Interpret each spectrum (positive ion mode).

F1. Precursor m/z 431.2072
177.1337: 398, 195.0290: 9999 [C9H7O5+], 196.0319: 1268, 197.0382: 311, 237.0774: 2027, 237.1152: 347
-> Ion C24H31O7+, likely [M+H]+ of C24H30O7; structure open. (p = 0.81). RT = 383 s

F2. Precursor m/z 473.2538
109.1064: 435, 153.0530: 509, 193.0166: 481, 195.0301: 9999 [C9H7O5+], 196.0324: 1059, 205.1591: 463 [C14H21O+], 219.1021: 588 [C13H15O3+], 237.0763: 3549 [C12H13O5+], 237.1139: 1824, 251.0953: 495
-> Best ion formula, uncertain: C27H37O7+. (p = 0.80). RT = 422 s

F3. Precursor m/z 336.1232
76.0223: 5439 [C2H6NS+], 84.0446: 5102 [C4H6NO+], 104.0707: 9140 [C4H10NO2+], 116.0165: 7236 [C4H6NOS+], 130.0497: 7060 [C5H8NO3+], 142.0317: 8031 [C6H8NOS+], 144.0117: 9999 [C5H6NO2S+], 190.0545: 4589 [C7H12NO3S+], 207.0790: 4455, 233.0581: 2619
-> Likely Glutathione ethyl ester, CCOC(=O)CNC(=O)C(CS)NC(=O)CCC(N)C(=O)O or a close isomer (C12H21N3O6S, [M+H]+). Likely class: Carboxylic acids and derivatives. (p = 0.78). RT = 38 s.
Structure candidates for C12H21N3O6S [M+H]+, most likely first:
- Glutathione ethyl ester, CCOC(=O)CNC(=O)C(CS)NC(=O)CCC(N)C(=O)O 78%
- none of these 22%

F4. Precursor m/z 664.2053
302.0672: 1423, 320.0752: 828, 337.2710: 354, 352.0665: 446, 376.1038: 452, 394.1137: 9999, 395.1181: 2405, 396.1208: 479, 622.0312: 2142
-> Formula candidates: C34H34NO13+, score 0.24. RT = 398 s

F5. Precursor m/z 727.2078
127.0393: 577 [C6H7O3+], 153.0185: 9999 [C7H5O4+], 154.0222: 992, 171.0290: 1858 [C7H7O5+], 181.0499: 4626 [C9H9O4+], 237.1132: 2469 [C13H17O4+], 297.0613: 2331 [C13H13O8+], 315.0719: 1550 [C13H15O9+], 367.1378: 654, 413.1453: 2455 [C19H25O10+]
-> Best ion formula, uncertain: C32H39O19+. (p = 0.57). RT = 255 s

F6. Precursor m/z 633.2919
337.1184: 5029 [C19H17N2O4+], 338.1257: 3398 [C16H20NO7+], 339.1342: 8442 [C19H19N2O4+], 369.1457: 6020 [C20H21N2O5+], 370.1498: 3198 [C17H24NO8+], 371.1598: 8388 [C20H23N2O5+], 460.1886: 3125 [C26H26N3O5+], 510.2243: 9999 [C27H32N3O7+], 511.2270: 3984, 601.2661: 4265 [C33H37N4O7+ loss of CH4O]
-> [M+H]+ of C34H40N4O8; best candidate, uncertain: C=CC1=C(C)C(Cc2[nH]c(C3c4[nH]c(CC5NC(=O)C(C)=C5CCO)c(C)c4C(=O)C3C(=O)OC)c(CCC(=O)O)c2C)NC1=O. Likely class: Tetrapyrroles and derivatives. (p = 0.64). RT = 286 s.
Structure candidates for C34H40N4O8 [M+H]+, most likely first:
- C=CC1=C(C)C(Cc2[nH]c(C3c4[nH]c(CC5NC(=O)C(C)=C5CCO)c(C)c4C(=O)C3C(=O)OC)c(CCC(=O)O)c2C)NC1=O 64%
- none of these 36%

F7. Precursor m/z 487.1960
177.0541: 430 [C10H9O3+], 177.0920: 401 [C11H13O2+], 195.0282: 1141, 219.1020: 4697 [C13H15O3+], 220.1070: 752, 237.1127: 9999 [C13H17O4+], 238.1163: 1631
-> Best ion formula, uncertain: C26H31O9+. (p = 0.73). RT = 443 s

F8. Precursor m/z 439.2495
119.0874: 380, 147.1165: 439 [C11H15+], 193.0123: 368, 195.0302: 9999 [C9H7O5+], 196.0332: 1041, 203.1832: 424, 209.0496: 320, 237.0771: 2278 [C12H13O5+], 238.0773: 507, 257.2292: 421
-> Best ion formula, uncertain: C27H35O5+. (p = 0.85). RT = 406 s

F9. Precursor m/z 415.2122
123.0797: 535, 153.0545: 453 [C8H9O3+], 167.0341: 469 [C8H7O4+], 195.0296: 9999 [C9H7O5+], 196.0325: 1142, 219.1026: 867 [C13H15O3+], 237.0766: 2153 [C12H13O5+], 237.1139: 1415
-> Ion C24H31O6+, likely [M+H]+ of C24H30O6; structure open. (p = 0.85). RT = 432 s.
Structure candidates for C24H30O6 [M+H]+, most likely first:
- CC(=O)Oc1c(OCC=C(C)CCC=C(C)C)c2c(OC(C)C)cccc2oc1=O 15%
- CC(=O)Oc1c(OCC=C(C)CCC=C(C)C)c2ccc(OC(C)C)cc2oc1=O 8%
- CC(=O)Oc1c(OC(C)C)c(=O)oc2cc(OCC=C(C)CCC=C(C)C)ccc12 7%
- CC(=O)Oc1cccc2oc(=O)c(OCC=C(C)CCC=C(C)C)c(OC(C)C)c12 5%
- CC(=O)Oc1c(OCC=C(C)CCC=C(C)C)c(=O)oc2cccc(OC(C)C)c12 3%
- none of these 62%

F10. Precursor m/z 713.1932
127.0395: 337, 153.0188: 9999 [C7H5O4+], 154.0223: 832, 171.0295: 1323 [C7H7O5+], 181.0499: 718 [C9H9O4+], 223.0974: 1711 [C12H15O4+], 297.0613: 1571 [C13H13O8+], 315.0719: 1428 [C13H15O9+], 381.1188: 1141 [C18H21O9+], 399.1294: 457 [C18H23O10+]
-> Best ion formula, uncertain: C31H37O19+. (p = 0.72). RT = 250 s

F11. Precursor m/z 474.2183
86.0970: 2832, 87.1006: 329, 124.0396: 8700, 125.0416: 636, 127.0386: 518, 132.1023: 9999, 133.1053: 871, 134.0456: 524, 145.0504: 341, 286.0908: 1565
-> By mass alone: 132.1023 C6H14NO2+, 124.0396 C6H6NO2+, 86.0970 C5H12N+. Commonly read as 86.0970 (leucine or isoleucine immonium), though other structures fit. RT = 23 s

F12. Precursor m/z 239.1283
137.0606: 1791 [C8H9O2+], 141.0556: 623 [C7H9O3+ loss of C6H10O], 153.0561: 602, 165.0562: 2773, 179.0349: 1315, 181.0504: 6152 [C9H9O4+ loss of C4H10], 182.0560: 1554, 197.0838: 1098, 237.1116: 779, 239.1288: 9999 [C13H19O4+ precursor]
-> Ion C13H19O4+, likely [M+H]+ of C13H18O4; structure open. (p = 0.83). RT = 311 s.
Structure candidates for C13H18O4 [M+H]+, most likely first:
- COc1cc(O)c(CCC(C)C)c(O)c1C=O (in silico) 7%
- COc1cc(O)c(C=O)c(O)c1CCC(C)C (in silico) 3%
- none of these 90%

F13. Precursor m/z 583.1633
199.0223: 2927 [C6H8NaO6+], 223.0973: 885 [C12H15O4+], 245.0781: 1223 [C12H14NaO4+], 287.0588: 857, 401.1263: 895 [C12H26NaO13+], 407.1329: 1133 [C18H24NaO9+], 421.1122: 9999 [C18H22NaO10+], 422.1148: 2280, 558.0120: 1042, 583.1628: 7099 [C24H32NaO15+ precursor]
-> Ion C24H32NaO15+, likely [M+Na]+ of C24H32O15; structure open. (p = 0.86). RT = 233 s

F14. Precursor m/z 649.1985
139.0392: 9999 [C7H7O3+], 140.0432: 836, 151.0383: 927, 163.0396: 519 [C9H7O3+], 169.0501: 1188 [C8H9O4+], 181.0511: 1305, 289.0695: 589, 307.0820: 4829 [C15H15O7+], 308.0850: 1066, 337.1024: 421
-> Best ion formula, uncertain: C27H37O18+. (p = 0.79). RT = 39 s

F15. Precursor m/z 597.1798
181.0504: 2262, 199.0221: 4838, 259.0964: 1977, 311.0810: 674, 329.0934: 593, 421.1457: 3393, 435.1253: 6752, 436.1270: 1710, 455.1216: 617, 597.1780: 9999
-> Ion C25H34NaO15+, likely [M+Na]+ of C25H34O15; structure open. RT = 254 s

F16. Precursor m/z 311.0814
92.0502: 1510 [C6H6N+], 108.0446: 2783 [C6H6NO+], 154.0612: 1019 [C6H8N3O2+], 155.0690: 698, 156.0122: 3862 [C6H6NO2S+], 156.0775: 9999 [C6H10N3O2+], 157.0798: 551, 218.0239: 864 [C6H8N3O4S+ loss of C6H7N], 245.1033: 1213 [C12H13N4O2+ loss of H2O2S], 311.0811: 2138 [C12H15N4O4S+ precursor]
-> Likely Sulfadimethoxine, COc1cc(NS(=O)(=O)c2ccc(N)cc2)nc(OC)n1 (C12H14N4O4S, [M+H]+). Likely class: Benzene and substituted derivatives. (p = 0.79). RT = 262 s.
Structure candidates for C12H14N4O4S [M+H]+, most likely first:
- Sulfadimethoxine, COc1cc(NS(=O)(=O)c2ccc(N)cc2)nc(OC)n1 79%
- sulphamoprine, COc1cc(OC)nc(NS(=O)(=O)c2ccc(N)cc2)n1 9%
- Sulfadoxine, COc1ncnc(NS(=O)(=O)c2ccc(N)cc2)c1OC 5%
- none of these 7%

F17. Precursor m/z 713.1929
153.0188: 9999 [C7H5O4+], 154.0226: 723, 171.0296: 1554 [C7H7O5+], 181.0499: 1676 [C9H9O4+], 223.0974: 3830 [C12H15O4+], 297.0613: 1903 [C13H13O8+], 315.0705: 1434 [C13H15O9+], 353.1242: 679 [C17H21O8+], 381.1178: 564 [C18H21O9+], 399.1292: 1695 [C18H23O10+]
-> Best ion formula, uncertain: C31H37O19+. (p = 0.72). RT = 242 s

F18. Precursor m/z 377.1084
85.0294: 999 [C4H5O2+], 87.0102: 597, 99.0436: 564 [C5H7O2+], 101.0618: 858, 105.0197: 626, 109.0294: 1795 [C6H5O2+], 127.0393: 1891 [C6H7O3+], 129.0552: 9999 [C6H9O3+], 130.0602: 767, 159.0311: 867
-> Tentatively Furaneol 4-(6-malonylglucoside), CC1=C(OC2OC(COC(=O)CC(=O)O)C(O)C(O)C2O)C(=O)C(C)O1 or a related isomer (C15H20O11, [M+H]+). (p = 0.54). RT = 160 s.
Structure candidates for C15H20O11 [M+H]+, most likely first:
- Furaneol 4-(6-malonylglucoside), CC1=C(OC2OC(COC(=O)CC(=O)O)C(O)C(O)C2O)C(=O)C(C)O1 54%
- CC1=C(OC2OC(COC(=O)CC(=O)O)C(O)C(O)C2O)OC(C)C1=O 5%
- none of these 41%

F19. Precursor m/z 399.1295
181.0502: 9999 [C9H9O4+], 182.0539: 1027, 223.0972: 1423 [C12H15O4+], 235.0969: 379, 261.0401: 335, 275.0918: 404 [C15H15O5+]
-> Best ion formula, uncertain: C18H23O10+. (p = 0.76). RT = 239 s

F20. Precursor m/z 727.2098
127.0396: 923 [C6H7O3+], 153.0185: 9999 [C7H5O4+], 171.0294: 983 [C7H7O5+], 181.0495: 2291 [C9H9O4+], 237.1128: 2575 [C13H17O4+], 238.1171: 768, 297.0602: 1308 [C13H13O8+], 315.0724: 1124 [C13H15O9+], 367.1401: 657 [C18H23O8+], 413.1469: 1687 [C19H25O10+]
-> Best ion formula, uncertain: C32H39O19+. (p = 0.57). RT = 258 s

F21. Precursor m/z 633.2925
337.1193: 7172 [C19H17N2O4+], 338.1259: 4670 [C19H18N2O4+•], 339.1342: 9999 [C19H19N2O4+], 340.1389: 2361, 369.1456: 2092 [C20H21N2O5+], 371.1609: 4082 [C20H23N2O5+], 460.1880: 3591 [C26H26N3O5+], 478.1990: 3781 [C26H28N3O6+], 479.2029: 1760, 601.2661: 3967 [C33H37N4O7+ loss of CH4O]
-> [M+H]+ of C34H40N4O8; best candidate, uncertain: C=CC1=C(C)C(Cc2[nH]c(C3c4[nH]c(CC5NC(=O)C(C)=C5CCO)c(C)c4C(=O)C3C(=O)OC)c(CCC(=O)O)c2C)NC1=O. Likely class: Tetrapyrroles and derivatives. (p = 0.66). RT = 289 s.
Structure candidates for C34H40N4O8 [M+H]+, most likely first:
- C=CC1=C(C)C(Cc2[nH]c(C3c4[nH]c(CC5NC(=O)C(C)=C5CCO)c(C)c4C(=O)C3C(=O)OC)c(CCC(=O)O)c2C)NC1=O 66%
- none of these 34%

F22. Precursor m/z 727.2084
153.0188: 9999 [C7H5O4+], 154.0215: 781, 171.0294: 313, 181.0502: 2883 [C9H9O4+], 237.1125: 1432 [C13H17O4+], 297.0619: 452 [C13H13O8+], 315.0713: 307, 395.1357: 676 [C19H23O9+]
-> Best ion formula, uncertain: C32H39O19+. (p = 0.57). RT = 260 s

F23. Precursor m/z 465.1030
85.0303: 1837, 145.0503: 1731 [C6H9O4+], 149.0234: 7226 [C8H5O3+], 231.0667: 9999 [C13H11O4+], 232.0704: 1821, 241.0493: 3545 [C14H9O4+], 259.0607: 9315 [C14H11O5+], 260.0626: 1899, 285.0389: 1770 [C15H9O6+], 303.0521: 4274
-> Best ion formula, uncertain: C21H21O12+. (p = 0.82). RT = 217 s

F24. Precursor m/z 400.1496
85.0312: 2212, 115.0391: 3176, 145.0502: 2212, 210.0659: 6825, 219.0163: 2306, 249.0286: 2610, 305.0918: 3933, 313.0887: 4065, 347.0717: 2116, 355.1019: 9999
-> By mass alone: 145.0502 C6H9O4+, 115.0391 C5H7O3+. RT = 158 s

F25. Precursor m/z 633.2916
297.1241: 1107 [C17H17N2O3+], 337.1188: 2312 [C19H17N2O4+], 338.1256: 1565 [C16H20NO7+], 339.1342: 9999 [C19H19N2O4+], 340.1377: 2352, 371.1601: 1688 [C20H23N2O5+], 460.1870: 2212 [C26H26N3O5+], 478.1981: 1616 [C26H28N3O6+], 601.2660: 3986 [C33H37N4O7+ loss of CH4O], 602.2687: 1571
-> [M+H]+ of C34H40N4O8; best candidate, uncertain: C=CC1=C(C)C(Cc2[nH]c(C3c4[nH]c(CC5NC(=O)C(C)=C5CCO)c(C)c4C(=O)C3C(=O)OC)c(CCC(=O)O)c2C)NC1=O. Likely class: Tetrapyrroles and derivatives. (p = 0.65). RT = 293 s.
Structure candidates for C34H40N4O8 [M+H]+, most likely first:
- C=CC1=C(C)C(Cc2[nH]c(C3c4[nH]c(CC5NC(=O)C(C)=C5CCO)c(C)c4C(=O)C3C(=O)OC)c(CCC(=O)O)c2C)NC1=O 65%
- none of these 35%

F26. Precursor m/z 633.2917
337.1197: 6093 [C19H17N2O4+], 338.1263: 3408 [C19H18N2O4+•], 339.1342: 9999 [C19H19N2O4+], 340.1375: 2444, 369.1450: 3642 [C20H21N2O5+], 371.1602: 4992 [C20H23N2O5+], 460.1898: 2386, 478.1970: 2359 [C26H28N3O6+], 510.2227: 4904 [C27H32N3O7+], 601.2667: 4182 [C33H37N4O7+ loss of CH4O]
-> [M+H]+ of C34H40N4O8; best candidate, uncertain: C=CC1=C(C)C(Cc2[nH]c(C3c4[nH]c(CC5NC(=O)C(C)=C5CCO)c(C)c4C(=O)C3C(=O)OC)c(CCC(=O)O)c2C)NC1=O. Likely class: Tetrapyrroles and derivatives. (p = 0.66). RT = 288 s.
Structure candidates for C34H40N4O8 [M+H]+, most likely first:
- C=CC1=C(C)C(Cc2[nH]c(C3c4[nH]c(CC5NC(=O)C(C)=C5CCO)c(C)c4C(=O)C3C(=O)OC)c(CCC(=O)O)c2C)NC1=O 66%
- none of these 34%

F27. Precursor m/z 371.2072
85.0296: 1505, 121.1018: 1826 [C9H13+], 133.1012: 2074 [C10H13+], 137.0961: 4658 [C9H13O+], 149.1325: 1439 [C11H17+], 151.1133: 5297, 165.1282: 9442 [C11H17O+], 191.1439: 3693 [C13H19O+], 209.1537: 9999 [C13H21O2+], 210.1578: 1210
-> Ion C19H31O7+, likely [M+H]+ of C19H30O7; structure open. (p = 0.89). RT = 236 s

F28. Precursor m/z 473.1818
195.0317: 2656, 203.1782: 506, 205.0869: 5004 [C12H13O3+], 206.0927: 1312, 219.1006: 545, 223.0965: 9999 [C12H15O4+], 224.1000: 1572, 237.0769: 476 [C12H13O5+], 237.1122: 1265 [C13H17O4+], 471.3469: 659
-> Best ion formula, uncertain: C25H29O9+. (p = 0.56). RT = 433 s.
Structure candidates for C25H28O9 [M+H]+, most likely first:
- CC(C)CC1c2c(cc(O)c(C=O)c2O)OC(c2c(O)c(C=O)c(O)c(C=O)c2O)C1C(C)C 10%
- CC(C)CC(=O)c1c(O)cc2c(c1O)CC(C(C)C)C(c1c(O)c(C=O)c(O)c(C=O)c1O)O2 5%
- none of these 85%

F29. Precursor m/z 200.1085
106.0669: 1500, 107.0740: 1380 [C7H9N+•], 108.0421: 1553, 109.0531: 9999 [C6H7NO+•], 110.0555: 690, 185.0854: 610, 198.0917: 537, 200.1066: 3921 [C13H14NO+ precursor]
-> Ion C13H14NO+, likely [M+H]+ of C13H13NO; structure open. Likely class: Benzene and substituted derivatives. This scan alone may not settle the call. (p = 0.91). RT = 336 s

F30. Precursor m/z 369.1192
219.0657: 9149 [C12H11O4+], 220.0683: 1345, 245.0811: 1739 [C14H13O4+], 249.0775: 9999, 250.0827: 1881, 259.0974: 2423 [C15H15O4+], 273.0752: 2717, 285.0771: 1821 [C16H13O5+ loss of CH8O4], 297.0786: 1335, 315.0863: 1609 [C17H15O6+ loss of 3 H2O]
-> Ion C17H21O9+, likely [M+H]+ of C17H20O9; structure open. (p = 0.99). RT = 209 s

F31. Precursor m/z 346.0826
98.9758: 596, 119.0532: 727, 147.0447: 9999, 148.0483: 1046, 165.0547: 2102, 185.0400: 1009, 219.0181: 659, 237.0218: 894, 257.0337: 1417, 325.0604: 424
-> No confident match or formula. RT = 123 s

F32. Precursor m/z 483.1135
123.0443: 5947 [C7H7O2+], 165.0189: 2480 [C8H5O4+], 169.0140: 9999 [C7H5O5+], 211.0240: 2529 [C9H7O6+], 247.0617: 2937 [C13H11O5+], 257.0452: 5156 [C14H9O5+], 275.0570: 6801, 303.0501: 5014 [C15H11O7+], 321.0605: 7480 [C15H13O8+], 322.0638: 2076
-> Tentatively O=C1c2c(cc(O)c(OC3OC(CO)C(O)C(O)C3O)c2O)OC(c2ccc(O)c(O)c2)C1O or a related isomer (C21H22O13, [M+H]+). Likely class: Flavonoids. (p = 0.52). RT = 169 s

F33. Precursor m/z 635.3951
133.1028: 1268, 147.0443: 9999 [C9H7O2+], 175.1480: 2009 [C13H19+], 187.1494: 2464 [C14H19+], 189.1638: 1931 [C14H21+], 201.1655: 2693, 235.1673: 1346, 407.3282: 2942, 453.3370: 2092 [C30H45O3+], 454.3400: 1330
-> Ion C39H55O7+, likely [M+H]+ of C39H54O7; structure open. This scan alone may not settle the call. (p = 0.91). RT = 424 s.
Structure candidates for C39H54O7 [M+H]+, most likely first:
- 3-O-Coumaroylarjunolic acid, CC1(C)CCC2(C(=O)O)CCC3(C)C(=CCC4C5(C)CC(O)C(OC(=O)C=Cc6ccc(O)cc6)C(C)(CO)C5CCC43C)C2C1 6%
- 3-O-trans-p-coumaroyltormentic acid, CC1CCC2(C(=O)O)CCC3(C)C(=CCC4C5(C)CC(O)C(OC(=O)C=Cc6ccc(O)cc6)C(C)(C)C5CCC43C)C2C1(C)O 5%
- 3-O-Coumaroylasiatic acid, CC1CCC2(C(=O)O)CCC3(C)C(=CCC4C5(C)CC(O)C(OC(=O)C=Cc6ccc(O)cc6)C(C)(CO)C5CCC43C)C2C1C 3%
- CC1(C)CCC2(C(=O)O)CCC3(C)C(=CCC4C5(C)CC(O)C(O)C(C)(COC(=O)C=Cc6ccc(O)cc6)C5CCC43C)C2C1 3%
- none of these 83%

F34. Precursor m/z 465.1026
145.0508: 1318 [C6H9O4+], 149.0236: 7489 [C8H5O3+], 231.0654: 8256 [C13H11O4+], 232.0718: 1228, 241.0526: 3386, 259.0605: 9999 [C14H11O5+], 260.0642: 2398, 285.0405: 2224 [C15H9O6+], 303.0516: 3813 [C15H11O7+], 304.0512: 1564
-> Best ion formula, uncertain: C21H21O12+. (p = 0.82). RT = 217 s

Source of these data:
Source given for the study: food metagenome
Instrument: maXis
Study design: A test dataset of diverse food samples (plant, meat, dairy, fish, processed foods) analysed by untargeted LC-MS/MS for a food ontology and metabolomics workshop. Each run is a different food item; no experimental intervention is designed.
Preparation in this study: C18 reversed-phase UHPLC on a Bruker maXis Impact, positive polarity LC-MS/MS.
Setting: food
Method: maXis Impact C18 RP-UHPLC positive mode
Material: strawberry guava
Dataset: GFOP CMI workshop test data
